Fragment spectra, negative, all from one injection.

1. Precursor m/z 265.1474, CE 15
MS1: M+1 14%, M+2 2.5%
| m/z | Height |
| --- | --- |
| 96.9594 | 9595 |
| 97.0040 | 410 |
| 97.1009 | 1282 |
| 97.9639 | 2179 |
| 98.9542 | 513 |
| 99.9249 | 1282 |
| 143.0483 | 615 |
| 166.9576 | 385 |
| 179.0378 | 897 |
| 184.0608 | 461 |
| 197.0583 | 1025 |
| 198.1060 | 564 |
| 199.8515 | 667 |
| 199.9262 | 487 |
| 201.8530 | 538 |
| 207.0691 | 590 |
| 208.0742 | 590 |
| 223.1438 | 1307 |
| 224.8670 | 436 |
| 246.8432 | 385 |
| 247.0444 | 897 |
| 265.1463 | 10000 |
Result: Ion C12H25O4S-, likely [M-H]- of C12H26O4S; structure open. Class: Organic sulfuric acids and derivatives. Confidence 0.71. Observed at 607 s.
Annotated peaks: 96.9594 = HO4S- (loss of C12H24); 179.0378 = C6H11O4S- (loss of C6H14); 207.0691 = C8H15O4S- (loss of C4H10); 265.1463 = C12H25O4S- precursor
Possible structures for C12H26O4S [M-H]- (probability): Dodecyl sulfate, CCCCCCCCCCCCOS(=O)(=O)O 18%; dodecan-4-yl hydrogen sulfate, CCCCCCCCC(CCC)OS(=O)(=O)O 3%; 2-methylundecyl hydrogen sulfate, CCCCCCCCCC(C)COS(=O)(=O)O 3%; something else 76%

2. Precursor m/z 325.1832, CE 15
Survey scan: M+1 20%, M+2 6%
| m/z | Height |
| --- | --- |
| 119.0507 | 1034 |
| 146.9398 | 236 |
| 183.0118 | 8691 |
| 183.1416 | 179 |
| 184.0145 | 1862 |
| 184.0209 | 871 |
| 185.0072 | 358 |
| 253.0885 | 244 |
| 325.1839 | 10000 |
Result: Ion C18H29O3S-, likely [M-H]- of C18H30O3S; structure open. Class: Benzene and substituted derivatives. A better scan would help confirm this. Confidence 0.93. Observed at 503 s.
Annotated peaks: 119.0507 = C8H7O-; 183.0118 = C8H7O3S- (loss of C10H22); 325.1839 = C18H29O3S- precursor
Possible structures for C18H30O3S [M-H]- (probability): 4-dodecan-2-ylbenzenesulfonic acid, CCCCCCCCCCC(C)c1ccc(S(=O)(=O)O)cc1 16%; 4-dodecan-3-ylbenzenesulfonic acid, CCCCCCCCCC(CC)c1ccc(S(=O)(=O)O)cc1 11%; 4-dodecan-4-ylbenzenesulfonic acid, CCCCCCCCC(CCC)c1ccc(S(=O)(=O)O)cc1 5%; 4-dodecan-5-ylbenzenesulfonic acid, CCCCCCCC(CCCC)c1ccc(S(=O)(=O)O)cc1 3%; something else 65%

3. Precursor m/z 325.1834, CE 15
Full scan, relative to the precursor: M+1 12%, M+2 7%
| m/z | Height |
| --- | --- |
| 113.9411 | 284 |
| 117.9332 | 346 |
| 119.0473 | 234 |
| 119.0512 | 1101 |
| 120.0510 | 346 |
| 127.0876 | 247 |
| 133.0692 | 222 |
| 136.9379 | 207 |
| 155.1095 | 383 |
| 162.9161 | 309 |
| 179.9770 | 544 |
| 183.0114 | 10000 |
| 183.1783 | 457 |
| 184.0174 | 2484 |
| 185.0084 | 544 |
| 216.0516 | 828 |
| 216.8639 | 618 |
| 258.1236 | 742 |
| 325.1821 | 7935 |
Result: Tentatively Dodecylbenzenesulfonic acid, CCCCCCCCCCCCc1ccc(S(=O)(=O)O)cc1 or a related isomer (C18H30O3S, [M-H]-). A better scan would help confirm this. Confidence 0.57. Observed at 519 s.
Annotated peaks: 119.0512 = C8H7O-; 183.0114 = C8H7O3S- (loss of C10H22); 325.1821 = C18H29O3S- precursor
Possible structures for C18H30O3S [M-H]- (probability): Dodecylbenzenesulfonic acid, CCCCCCCCCCCCc1ccc(S(=O)(=O)O)cc1 36%; 4-dodecan-3-ylbenzenesulfonic acid, CCCCCCCCCC(CC)c1ccc(S(=O)(=O)O)cc1 9%; something else 55%

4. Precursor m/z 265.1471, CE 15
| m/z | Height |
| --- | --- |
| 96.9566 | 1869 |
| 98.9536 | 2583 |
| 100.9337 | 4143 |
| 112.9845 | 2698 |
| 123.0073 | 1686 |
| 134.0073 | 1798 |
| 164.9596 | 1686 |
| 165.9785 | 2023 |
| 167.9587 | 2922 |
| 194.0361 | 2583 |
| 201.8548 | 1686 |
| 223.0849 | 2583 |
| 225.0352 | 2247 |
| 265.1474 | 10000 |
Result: Composition C12H25O4S-; not identified further. A better scan would help confirm this. Much of the strong signal is not assigned to this ion. The spectrum may be mixed. Observed at 620 s.

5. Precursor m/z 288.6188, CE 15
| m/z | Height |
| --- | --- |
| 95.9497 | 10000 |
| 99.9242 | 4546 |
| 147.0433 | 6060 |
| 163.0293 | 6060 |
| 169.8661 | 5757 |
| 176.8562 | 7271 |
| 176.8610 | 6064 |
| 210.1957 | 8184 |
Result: Likely multiply charged ion. This ion alone may not settle the call. Confidence 0.90. The spectrum may be mixed. Observed at 496 s.

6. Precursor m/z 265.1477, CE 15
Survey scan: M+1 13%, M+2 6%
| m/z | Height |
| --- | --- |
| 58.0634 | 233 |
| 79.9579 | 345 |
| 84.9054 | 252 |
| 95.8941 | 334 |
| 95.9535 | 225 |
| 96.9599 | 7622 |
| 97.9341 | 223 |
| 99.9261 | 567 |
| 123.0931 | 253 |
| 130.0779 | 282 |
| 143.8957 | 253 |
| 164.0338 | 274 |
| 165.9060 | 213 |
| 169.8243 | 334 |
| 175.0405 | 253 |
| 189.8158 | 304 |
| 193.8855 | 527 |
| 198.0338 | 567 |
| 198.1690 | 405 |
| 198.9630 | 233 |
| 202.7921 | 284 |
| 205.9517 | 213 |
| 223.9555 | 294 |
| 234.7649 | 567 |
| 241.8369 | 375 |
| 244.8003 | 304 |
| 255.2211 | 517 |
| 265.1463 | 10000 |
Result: Ion C12H25O4S-, likely [M-H]- of C12H26O4S; structure open. Class: Organic sulfuric acids and derivatives. Confidence 0.89. Observed at 590 s.
Annotated peaks: 96.9599 = HO4S- (loss of C12H24); 265.1463 = C12H25O4S- precursor
Possible structures for C12H26O4S [M-H]- (probability): Dodecyl sulfate, CCCCCCCCCCCCOS(=O)(=O)O 10%; 2-butyloctyl hydrogen sulfate, CCCCCCC(CCCC)COS(=O)(=O)O 6%; 2-methylundecyl hydrogen sulfate, CCCCCCCCCC(C)COS(=O)(=O)O 4%; something else 80%

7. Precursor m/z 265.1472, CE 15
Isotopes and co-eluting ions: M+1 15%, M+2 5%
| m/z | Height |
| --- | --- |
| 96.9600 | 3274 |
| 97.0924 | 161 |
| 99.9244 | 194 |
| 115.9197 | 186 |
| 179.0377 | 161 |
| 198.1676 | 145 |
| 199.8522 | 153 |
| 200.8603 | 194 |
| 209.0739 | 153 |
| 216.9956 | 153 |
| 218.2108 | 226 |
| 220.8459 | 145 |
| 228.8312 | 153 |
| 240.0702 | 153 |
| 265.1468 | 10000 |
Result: Ion C12H25O4S-, likely [M-H]- of C12H26O4S; structure open. Class: Organic sulfuric acids and derivatives. Confidence 0.71. Observed at 575 s.
Annotated peaks: 96.9600 = HO4S- (loss of C12H24); 179.0377 = C6H11O4S- (loss of C6H14); 265.1468 = C12H25O4S- precursor
Possible structures for C12H26O4S [M-H]- (probability): Dodecyl sulfate, CCCCCCCCCCCCOS(=O)(=O)O 30%; something else 70%

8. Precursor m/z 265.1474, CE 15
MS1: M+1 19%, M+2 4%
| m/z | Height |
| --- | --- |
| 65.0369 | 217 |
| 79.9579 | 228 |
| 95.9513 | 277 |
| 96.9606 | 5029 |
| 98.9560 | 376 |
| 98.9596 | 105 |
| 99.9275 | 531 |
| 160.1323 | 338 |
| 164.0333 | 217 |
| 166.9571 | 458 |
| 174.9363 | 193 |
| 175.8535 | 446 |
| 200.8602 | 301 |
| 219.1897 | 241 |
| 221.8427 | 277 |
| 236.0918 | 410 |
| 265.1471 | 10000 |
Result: Ion C12H25O4S-, likely [M-H]- of C12H26O4S; structure open. Class: Organic sulfuric acids and derivatives. A better scan would help confirm this. Confidence 0.77. Observed at 599 s.
Annotated peaks: 96.9606 = HO4S- (loss of C12H24); 265.1471 = C12H25O4S- precursor
Possible structures for C12H26O4S [M-H]- (probability): Dodecyl sulfate, CCCCCCCCCCCCOS(=O)(=O)O 16%; 2-butyloctyl hydrogen sulfate, CCCCCCC(CCCC)COS(=O)(=O)O 7%; dodecan-5-yl hydrogen sulfate, CCCCCCCC(CCCC)OS(=O)(=O)O 6%; 2,4,6-trimethylnonyl hydrogen sulfate, CCCC(C)CC(C)CC(C)COS(=O)(=O)O 3%; something else 68%

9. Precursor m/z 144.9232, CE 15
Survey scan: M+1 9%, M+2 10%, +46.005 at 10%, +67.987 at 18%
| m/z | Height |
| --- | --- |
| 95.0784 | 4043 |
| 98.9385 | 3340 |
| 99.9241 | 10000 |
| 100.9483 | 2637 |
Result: Likely inorganic or metal-containing ion. A better scan would help confirm this. Confidence 0.78. Observed at 592 s.

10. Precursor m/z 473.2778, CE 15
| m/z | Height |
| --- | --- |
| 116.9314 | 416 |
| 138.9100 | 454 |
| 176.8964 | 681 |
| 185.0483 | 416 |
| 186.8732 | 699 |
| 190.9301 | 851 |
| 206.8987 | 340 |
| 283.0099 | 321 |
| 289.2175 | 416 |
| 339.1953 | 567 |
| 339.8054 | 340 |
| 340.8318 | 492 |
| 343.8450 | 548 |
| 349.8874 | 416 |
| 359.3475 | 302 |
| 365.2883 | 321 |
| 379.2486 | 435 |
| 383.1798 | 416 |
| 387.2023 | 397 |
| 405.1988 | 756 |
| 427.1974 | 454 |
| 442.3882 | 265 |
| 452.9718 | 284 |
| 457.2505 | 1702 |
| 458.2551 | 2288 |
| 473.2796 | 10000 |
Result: Tentative composition C26H33N8O-. Observed at 541 s.

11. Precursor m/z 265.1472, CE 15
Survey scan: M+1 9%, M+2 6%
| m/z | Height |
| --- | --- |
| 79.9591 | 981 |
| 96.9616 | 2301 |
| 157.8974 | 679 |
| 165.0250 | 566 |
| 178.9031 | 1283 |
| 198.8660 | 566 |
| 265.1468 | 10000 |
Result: Ion C12H25O4S-, likely [M-H]- of C12H26O4S; structure open. Observed at 526 s.

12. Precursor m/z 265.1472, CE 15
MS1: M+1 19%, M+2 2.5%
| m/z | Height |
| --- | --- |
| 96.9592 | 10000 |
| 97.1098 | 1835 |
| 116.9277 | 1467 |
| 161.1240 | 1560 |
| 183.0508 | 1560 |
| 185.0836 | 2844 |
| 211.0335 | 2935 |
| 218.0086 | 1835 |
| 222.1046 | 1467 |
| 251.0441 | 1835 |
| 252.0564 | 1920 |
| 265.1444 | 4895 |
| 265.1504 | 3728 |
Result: Composition C12H25O4S-; not identified further. A better scan would help confirm this. Observed at 534 s.

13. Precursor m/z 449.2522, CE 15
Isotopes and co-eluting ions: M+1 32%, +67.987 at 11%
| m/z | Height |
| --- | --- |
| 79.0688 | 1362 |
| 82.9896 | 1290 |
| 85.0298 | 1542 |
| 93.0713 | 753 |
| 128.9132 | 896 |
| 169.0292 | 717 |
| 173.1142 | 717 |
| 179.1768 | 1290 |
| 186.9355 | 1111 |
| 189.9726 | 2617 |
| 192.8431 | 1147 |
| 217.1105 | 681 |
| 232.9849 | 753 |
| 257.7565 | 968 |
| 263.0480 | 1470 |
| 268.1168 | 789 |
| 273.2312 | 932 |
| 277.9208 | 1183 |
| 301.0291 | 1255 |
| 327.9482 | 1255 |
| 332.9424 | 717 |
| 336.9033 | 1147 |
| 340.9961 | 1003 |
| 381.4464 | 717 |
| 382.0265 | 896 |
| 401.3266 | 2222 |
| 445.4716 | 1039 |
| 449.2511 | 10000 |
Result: Tentative composition C25H37O7-. A better scan would help confirm this. Much of the strong signal is not assigned to this ion. Observed at 497 s.

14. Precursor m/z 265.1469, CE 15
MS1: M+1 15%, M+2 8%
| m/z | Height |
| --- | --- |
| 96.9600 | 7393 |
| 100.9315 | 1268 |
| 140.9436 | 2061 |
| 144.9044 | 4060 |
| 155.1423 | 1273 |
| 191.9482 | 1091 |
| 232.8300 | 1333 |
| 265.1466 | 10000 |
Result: Tentative composition C12H25O4S-. Observed at 617 s.

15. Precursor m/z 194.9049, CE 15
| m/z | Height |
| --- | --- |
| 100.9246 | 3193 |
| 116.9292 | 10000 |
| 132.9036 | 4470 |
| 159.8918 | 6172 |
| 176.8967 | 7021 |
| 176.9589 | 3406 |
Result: Likely inorganic or metal-containing ion. Confidence 0.80. The spectrum may be mixed. Observed at 515 s.

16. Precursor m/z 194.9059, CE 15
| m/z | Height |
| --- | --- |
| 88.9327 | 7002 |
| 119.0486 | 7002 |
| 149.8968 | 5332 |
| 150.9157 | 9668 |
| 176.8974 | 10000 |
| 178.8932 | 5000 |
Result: Likely inorganic or metal-containing ion. A better scan would help confirm this. Confidence 0.78. The spectrum may be mixed. Observed at 540 s.

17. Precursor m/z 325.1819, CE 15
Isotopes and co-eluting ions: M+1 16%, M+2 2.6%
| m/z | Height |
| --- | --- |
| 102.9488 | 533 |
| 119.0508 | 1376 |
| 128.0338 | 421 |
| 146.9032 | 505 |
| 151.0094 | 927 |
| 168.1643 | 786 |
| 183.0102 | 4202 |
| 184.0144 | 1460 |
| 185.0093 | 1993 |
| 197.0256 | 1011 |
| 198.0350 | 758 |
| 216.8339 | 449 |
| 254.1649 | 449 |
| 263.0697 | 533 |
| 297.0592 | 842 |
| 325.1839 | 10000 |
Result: Composition C18H29O3S-; not identified further. A better scan would help confirm this. Observed at 535 s.

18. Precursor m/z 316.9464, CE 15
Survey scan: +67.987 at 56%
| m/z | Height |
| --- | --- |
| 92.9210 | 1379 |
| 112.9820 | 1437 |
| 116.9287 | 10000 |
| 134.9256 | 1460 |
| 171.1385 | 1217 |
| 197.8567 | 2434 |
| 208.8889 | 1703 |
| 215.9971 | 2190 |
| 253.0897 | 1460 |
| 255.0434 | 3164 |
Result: Likely inorganic or metal-containing ion. A better scan would help confirm this. Confidence 0.78. Observed at 572 s.

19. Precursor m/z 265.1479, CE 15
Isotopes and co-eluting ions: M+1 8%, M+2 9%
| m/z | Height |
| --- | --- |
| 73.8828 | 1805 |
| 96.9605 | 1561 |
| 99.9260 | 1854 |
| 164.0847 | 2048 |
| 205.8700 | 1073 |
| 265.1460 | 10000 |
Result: Tentative composition C12H25O4S-. A better scan would help confirm this. Observed at 504 s.

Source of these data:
MS platform: Waters SYNAPT G2-S
